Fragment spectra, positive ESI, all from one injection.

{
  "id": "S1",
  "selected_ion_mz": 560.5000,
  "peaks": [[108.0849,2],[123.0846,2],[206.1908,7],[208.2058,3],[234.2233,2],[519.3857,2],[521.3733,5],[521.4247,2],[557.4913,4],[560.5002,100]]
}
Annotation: Composition C34H67NNaO3+; not identified further. Another ion of the same compound would help confirm this. Observed at 592 s.

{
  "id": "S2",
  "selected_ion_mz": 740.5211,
  "peaks": [[95.0860,14,"C7H11+"],[109.1035,15],[135.1180,15],[164.0088,17],[265.2487,13],[474.3733,24,"C26H53NO4P+"],[599.5044,75,"C39H67O4+"],[600.5068,30],[603.5347,100,"C39H71O4+"],[738.6230,27]]
}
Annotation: Ion C41H75NO8P+, likely [M+H]+ of C41H74NO8P; structure open. Confidence 0.74. Observed at 605 s.

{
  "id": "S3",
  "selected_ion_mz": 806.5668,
  "peaks": [[146.9824,100,"C2H5NaO4P+"],[465.2321,8],[467.2596,7],[601.5198,24],[602.5295,10],[623.5020,74],[624.5011,29],[747.4919,36,"C41H73NaO8P+"],[748.4949,15],[806.5663,38,"C44H82NNaO8P+ precursor"]]
}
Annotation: Best ion formula, uncertain: C44H82NNaO8P+. Likely class: Glycerophospholipids. Confidence 0.74. Observed at 621 s.

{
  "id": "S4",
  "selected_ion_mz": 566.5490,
  "peaks": [[196.2048,10],[208.2065,100,"C14H26N+"],[209.2105,14],[226.2153,17],[236.2361,6],[564.6430,34]]
}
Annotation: A weak lead: Cer 36:1;O2, C36H71NO3, [M+H]+. This scan alone may not settle the call. Confidence 0.53. Observed at 636 s.

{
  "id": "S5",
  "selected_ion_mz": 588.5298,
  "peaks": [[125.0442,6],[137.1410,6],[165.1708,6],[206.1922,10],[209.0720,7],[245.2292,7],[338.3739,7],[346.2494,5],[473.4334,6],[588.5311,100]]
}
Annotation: Best ion formula, uncertain: C36H71NNaO3+. Another ion of the same compound would help confirm this. Observed at 636 s.

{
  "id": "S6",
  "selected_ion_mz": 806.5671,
  "peaks": [[146.9831,100],[164.9975,5],[601.5125,23],[602.5138,7],[623.5008,49],[624.5019,17],[625.4956,6],[747.4908,27,"C41H73NaO8P+"],[748.4923,11],[806.5646,25,"C44H82NNaO8P+ precursor"]]
}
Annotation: Best ion formula, uncertain: C44H82NNaO8P+. Likely class: Glycerophospholipids. Confidence 0.74. Observed at 655 s.

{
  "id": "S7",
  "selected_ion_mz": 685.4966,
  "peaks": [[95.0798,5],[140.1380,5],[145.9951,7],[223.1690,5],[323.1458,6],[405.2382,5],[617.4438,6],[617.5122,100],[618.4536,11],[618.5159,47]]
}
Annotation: Formula candidates: C35H70N2NaO9+ 0.15. Observed at 674 s.

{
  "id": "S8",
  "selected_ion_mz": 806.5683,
  "peaks": [[146.9824,100,"C2H5NaO4P+"],[467.2626,8],[601.5172,34],[602.5208,15],[623.5005,69],[624.5056,36],[625.5211,11,"C41H69O4+"],[747.4890,33],[748.4998,13,"C41H74NaO8P+•"],[806.5640,43,"C44H82NNaO8P+ precursor"]]
}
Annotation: Best ion formula, uncertain: C44H82NNaO8P+. Confidence 0.74. Observed at 686 s.

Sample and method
Sample origin: Trachymyrmex septentrionalis
Instrument: maXis
Material: ants
Extract: dichloromethane:methanol 2:1
Method: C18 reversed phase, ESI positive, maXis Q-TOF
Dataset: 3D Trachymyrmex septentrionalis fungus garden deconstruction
